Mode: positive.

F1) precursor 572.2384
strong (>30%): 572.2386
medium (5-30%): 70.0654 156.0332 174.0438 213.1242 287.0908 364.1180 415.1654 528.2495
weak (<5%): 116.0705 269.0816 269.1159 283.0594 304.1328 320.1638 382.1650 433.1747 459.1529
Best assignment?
Precursor loses CO2 to 528.2495. By mass alone: 116.0705 C5H10NO2+, 70.0654 C4H8N+. tR 166 s.

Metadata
Source: Homo sapiens
Mass spectrometer: Q Exactive
Study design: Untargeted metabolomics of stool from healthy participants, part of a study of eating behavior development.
Material: stool
Clinical group: healthy
Method: C18 RP-UHPLC, Q Exactive, positive mode
Extract: ethanol-water (9:1)
Dataset: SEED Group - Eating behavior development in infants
